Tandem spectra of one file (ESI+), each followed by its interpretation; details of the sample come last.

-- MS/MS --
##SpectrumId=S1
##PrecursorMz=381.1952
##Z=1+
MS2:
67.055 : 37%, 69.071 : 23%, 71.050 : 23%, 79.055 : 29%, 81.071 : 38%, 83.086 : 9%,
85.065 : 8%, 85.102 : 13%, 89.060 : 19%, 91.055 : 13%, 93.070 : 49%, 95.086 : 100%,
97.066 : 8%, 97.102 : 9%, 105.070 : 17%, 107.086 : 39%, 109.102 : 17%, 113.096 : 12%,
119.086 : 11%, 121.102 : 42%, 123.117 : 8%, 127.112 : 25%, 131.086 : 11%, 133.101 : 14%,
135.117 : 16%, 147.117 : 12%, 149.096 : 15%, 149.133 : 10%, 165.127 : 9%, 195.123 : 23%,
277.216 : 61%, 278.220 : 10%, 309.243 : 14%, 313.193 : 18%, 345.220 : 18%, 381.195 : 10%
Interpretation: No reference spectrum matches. No formula scored well. Neutral losses: HCl to 345.220. Low-mass fragments fit 149.133 C11H17+, 135.117 C10H15+, 133.101 C10H13+, 131.086 C10H11+, 123.117 C9H15+, 121.102 C9H13+, 119.086 C9H11+, 109.102 C8H13+, 107.086 C8H11+, 105.070 C8H9+, 97.102 C7H13+, 95.086 C7H11+, 93.070 C7H9+, 91.055 C7H7+, 89.060 C4H9O2+, 85.102 C6H13+, 83.086 C6H11+, 81.071 C6H9+, 79.055 C6H7+, 69.071 C5H9+, 67.055 C5H7+. Eluted at 4.0 min.

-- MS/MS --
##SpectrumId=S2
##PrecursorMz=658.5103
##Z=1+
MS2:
57.071 : 4% (C4H9+), 59.061 : 31%, 87.045 : 7% (C4H7O2+), 89.060 : 100% (C4H9O2+), 91.932 : 5%, 104.107 : 13%,
133.086 : 48% (C6H13O3+), 177.112 : 16% (C8H17O4+), 315.127 : 5%, 459.280 : 40% (C20H43O11+), 658.507 : 23% (precursor)
Interpretation: Ion C33H72NO11+, likely [M+NH4]+ of C33H68O11; structure open. Estimated probability 0.71. Eluted at 4.0 min.
Candidates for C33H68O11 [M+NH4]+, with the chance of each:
  C13-Alcohol-10-ethoxylate, CCCCCCCCCCCCCOCCOCCOCCOCCOCCOCCOCCOCCOCCOCCO: 0.23
  CCCCCCCCCCCC(C)OCCOCCOCCOCCOCCOCCOCCOCCOCCOCCO: 0.16
  not listed: 0.61

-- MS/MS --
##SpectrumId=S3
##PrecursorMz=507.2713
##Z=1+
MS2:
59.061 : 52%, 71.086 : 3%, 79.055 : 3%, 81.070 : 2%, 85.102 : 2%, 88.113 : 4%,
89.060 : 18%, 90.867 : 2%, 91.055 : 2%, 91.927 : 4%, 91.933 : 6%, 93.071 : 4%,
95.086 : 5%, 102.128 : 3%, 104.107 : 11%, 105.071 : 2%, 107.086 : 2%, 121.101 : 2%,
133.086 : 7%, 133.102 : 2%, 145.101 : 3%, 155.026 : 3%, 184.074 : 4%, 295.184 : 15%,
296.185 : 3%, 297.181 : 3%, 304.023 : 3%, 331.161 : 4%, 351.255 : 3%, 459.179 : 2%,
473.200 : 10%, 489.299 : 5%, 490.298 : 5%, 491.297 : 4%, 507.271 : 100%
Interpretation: Ion formula probably C29H40NaO6+. Another ion of the same compound would help confirm this. Eluted at 4.0 min.

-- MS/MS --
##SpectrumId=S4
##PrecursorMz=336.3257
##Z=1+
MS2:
55.055 : 19% (C4H7+), 57.071 : 21% (C4H9+), 59.061 : 90%, 67.055 : 48% (C5H7+), 69.071 : 65% (C5H9+), 71.086 : 21% (C5H11+),
79.055 : 7% (C6H7+), 81.071 : 100% (C6H9+), 83.086 : 47% (C6H11+), 85.102 : 7% (C6H13+), 89.060 : 39%, 91.928 : 8%,
93.070 : 14% (C7H9+), 95.086 : 84% (C7H11+), 97.066 : 11% (C6H9O+), 97.102 : 46% (C7H13+), 100.076 : 9% (C5H10NO+), 103.076 : 31%,
105.070 : 8% (C8H9+), 107.086 : 25% (C8H11+), 109.102 : 46% (C8H13+), 119.086 : 23% (C9H11+), 121.101 : 32% (C9H13+), 123.117 : 25% (C9H15+),
128.108 : 10% (C7H14NO+), 133.101 : 22% (C10H13+), 135.117 : 13% (C10H15+), 147.117 : 12% (C11H15+), 151.097 : 35%, 161.133 : 12% (C12H17+),
253.301 : 7%, 279.094 : 8%, 301.290 : 31% (C22H37+ (loss of H2O + NH3)), 319.301 : 79% (C22H39O+ (loss of NH3)), 320.304 : 11%, 336.327 : 71% (precursor)
Interpretation: Ion formula probably C22H42NO+. A better scan would help confirm this. Estimated probability 0.85. Eluted at 4.1 min.

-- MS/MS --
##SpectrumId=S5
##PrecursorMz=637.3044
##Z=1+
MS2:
57.071 : 29% (C4H9+), 83.050 : 43% (C5H7O+), 91.055 : 7% (C7H7+), 104.108 : 4%, 141.070 : 8% (C11H9+), 147.117 : 38% (C11H15+),
151.016 : 5% (C4H8O4P+), 159.081 : 4% (C11H11O+), 163.016 : 5% (C5H8O4P+), 175.016 : 7% (C6H8O4P+), 227.047 : 6% (C10H12O4P+), 239.047 : 13%,
337.024 : 85%, 338.027 : 7%, 393.087 : 41% (C15H23O8P2+), 394.091 : 4%, 469.119 : 18% (C21H27O8P2+), 525.182 : 60% (C25H35O8P2+),
526.185 : 10%, 581.243 : 96% (C29H43O8P2+ (loss of C4H8)), 582.247 : 20%, 637.306 : 100% (precursor)
Interpretation: Ion formula probably C33H51O8P2+. Estimated probability 0.66. Eluted at 4.1 min.

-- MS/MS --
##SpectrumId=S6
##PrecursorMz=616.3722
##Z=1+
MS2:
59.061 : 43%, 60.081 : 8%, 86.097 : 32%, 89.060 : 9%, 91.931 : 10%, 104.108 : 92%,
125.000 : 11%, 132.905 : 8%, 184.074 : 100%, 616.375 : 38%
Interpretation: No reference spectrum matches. No formula scored well. Low-mass fragments fit 104.108 C5H14NO+, 89.060 C4H9O2+, 86.097 C5H12N+, 60.081 C3H10N+, 59.061 C2H7N2+. Eluted at 4.0 min.

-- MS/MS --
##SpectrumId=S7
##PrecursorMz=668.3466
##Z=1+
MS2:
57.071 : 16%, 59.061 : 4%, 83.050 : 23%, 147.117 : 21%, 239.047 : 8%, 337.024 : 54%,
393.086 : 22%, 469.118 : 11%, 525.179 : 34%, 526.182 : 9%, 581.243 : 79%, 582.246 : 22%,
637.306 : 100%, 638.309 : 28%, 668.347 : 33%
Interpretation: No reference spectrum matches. No formula scored well. Neutral losses: CH5N to 637.306. Low-mass fragments fit 57.071 C4H9+. Eluted at 4.1 min.

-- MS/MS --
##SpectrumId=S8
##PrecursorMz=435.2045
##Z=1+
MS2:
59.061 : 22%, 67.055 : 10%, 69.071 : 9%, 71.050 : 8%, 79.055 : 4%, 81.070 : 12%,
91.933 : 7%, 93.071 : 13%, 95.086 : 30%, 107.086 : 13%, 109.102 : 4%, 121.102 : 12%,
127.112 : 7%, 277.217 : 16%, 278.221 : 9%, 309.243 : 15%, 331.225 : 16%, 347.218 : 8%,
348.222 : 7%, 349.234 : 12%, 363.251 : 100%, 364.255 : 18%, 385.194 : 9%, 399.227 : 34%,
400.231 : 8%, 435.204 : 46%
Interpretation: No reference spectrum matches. No formula scored well. Neutral losses: HCl to 399.227. Low-mass fragments fit 121.102 C9H13+, 107.086 C8H11+, 95.086 C7H11+, 93.071 C7H9+, 81.070 C6H9+, 69.071 C5H9+, 67.055 C5H7+, 59.061 C2H7N2+. Eluted at 4.0 min.

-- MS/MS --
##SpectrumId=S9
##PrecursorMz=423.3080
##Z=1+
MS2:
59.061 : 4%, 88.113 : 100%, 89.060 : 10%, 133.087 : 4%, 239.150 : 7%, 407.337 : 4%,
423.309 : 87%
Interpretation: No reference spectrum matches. No formula scored well. Low-mass fragments fit 89.060 C4H9O2+, 88.113 C5H14N+. Eluted at 4.0 min.

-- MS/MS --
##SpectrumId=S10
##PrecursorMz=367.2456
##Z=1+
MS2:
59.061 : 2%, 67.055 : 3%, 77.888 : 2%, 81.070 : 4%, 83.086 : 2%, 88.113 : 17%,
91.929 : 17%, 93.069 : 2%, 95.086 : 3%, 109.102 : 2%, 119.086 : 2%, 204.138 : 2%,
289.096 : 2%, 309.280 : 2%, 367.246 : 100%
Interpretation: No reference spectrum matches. No formula scored well. Low-mass fragments fit 119.086 C9H11+, 109.102 C8H13+, 95.086 C7H11+, 88.113 C5H14N+, 83.086 C6H11+, 81.070 C6H9+, 67.055 C5H7+, 59.061 C2H7N2+. Eluted at 4.1 min.

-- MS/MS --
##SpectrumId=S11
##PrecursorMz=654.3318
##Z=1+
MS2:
57.070 : 15% (C4H9+), 83.049 : 22% (C5H7O+), 147.117 : 23% (C11H15+), 181.026 : 4% (C5H10O5P+), 227.047 : 5% (C10H12O4P+), 239.047 : 9%,
337.024 : 56%, 338.026 : 4%, 393.087 : 24% (C15H23O8P2+), 469.119 : 11% (C21H27O8P2+), 525.182 : 40% (C25H35O8P2+), 526.185 : 7%,
581.244 : 77% (C29H43O8P2+ (loss of C4H11N)), 582.247 : 16%, 637.306 : 100% (C33H51O8P2+ (loss of NH3)), 638.310 : 30%, 654.333 : 5% (precursor)
Interpretation: Ion formula probably C33H54NO8P2+. Estimated probability 0.79. Eluted at 4.1 min.
Candidates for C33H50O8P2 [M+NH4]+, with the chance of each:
  CC(C)(C)c1ccc(OP2(=O)OCC3(CO2)COP(=O)(Oc2ccc(C(C)(C)C)cc2C(C)(C)C)OC3)c(C(C)(C)C)c1: 0.51
  not listed: 0.49

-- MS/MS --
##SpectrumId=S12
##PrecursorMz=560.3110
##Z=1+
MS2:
59.061 : 65%, 86.097 : 21% (C5H12N+), 88.113 : 5% (C5H14N+), 91.930 : 5%, 104.107 : 100% (C5H14NO+), 133.102 : 4% (C10H13+),
147.080 : 7% (C10H11O+), 148.084 : 4%, 501.239 : 19% (C23H43KO7P+ (loss of C3H9N)), 560.311 : 49% (precursor)
Interpretation: Likely the lipid LPC 18:1 (C26H52NO7P, [M+K]+). Estimated probability 0.75. Eluted at 4.0 min.

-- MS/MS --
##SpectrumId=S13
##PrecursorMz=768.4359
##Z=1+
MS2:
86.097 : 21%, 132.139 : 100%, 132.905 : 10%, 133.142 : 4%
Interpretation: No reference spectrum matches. No formula scored well. Low-mass fragments fit 132.139 C7H18NO+, 86.097 C5H12N+. Eluted at 4.1 min.

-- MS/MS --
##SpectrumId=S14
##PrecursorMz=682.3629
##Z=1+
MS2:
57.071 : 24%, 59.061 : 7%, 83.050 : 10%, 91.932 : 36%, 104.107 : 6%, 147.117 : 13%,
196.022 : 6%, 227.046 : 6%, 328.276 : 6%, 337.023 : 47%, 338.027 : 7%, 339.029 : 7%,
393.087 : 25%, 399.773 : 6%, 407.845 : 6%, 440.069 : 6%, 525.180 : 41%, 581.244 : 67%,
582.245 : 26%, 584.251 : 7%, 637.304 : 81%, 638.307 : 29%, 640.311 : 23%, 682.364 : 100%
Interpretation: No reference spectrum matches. No formula scored well. Neutral losses: C2H7N to 637.304. Low-mass fragments fit 147.117 C11H15+, 104.107 C5H14NO+, 59.061 C2H7N2+, 57.071 C4H9+. Eluted at 4.1 min.

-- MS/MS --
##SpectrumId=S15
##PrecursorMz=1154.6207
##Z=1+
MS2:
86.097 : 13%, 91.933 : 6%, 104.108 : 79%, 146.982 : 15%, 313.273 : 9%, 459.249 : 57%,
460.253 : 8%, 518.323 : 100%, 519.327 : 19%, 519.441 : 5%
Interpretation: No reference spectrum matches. No formula scored well. Low-mass fragments fit 104.108 C5H14NO+, 86.097 C5H12N+. Eluted at 4.1 min.

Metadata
Source: Homo sapiens
Acquired on: Q-Exactive
Preparation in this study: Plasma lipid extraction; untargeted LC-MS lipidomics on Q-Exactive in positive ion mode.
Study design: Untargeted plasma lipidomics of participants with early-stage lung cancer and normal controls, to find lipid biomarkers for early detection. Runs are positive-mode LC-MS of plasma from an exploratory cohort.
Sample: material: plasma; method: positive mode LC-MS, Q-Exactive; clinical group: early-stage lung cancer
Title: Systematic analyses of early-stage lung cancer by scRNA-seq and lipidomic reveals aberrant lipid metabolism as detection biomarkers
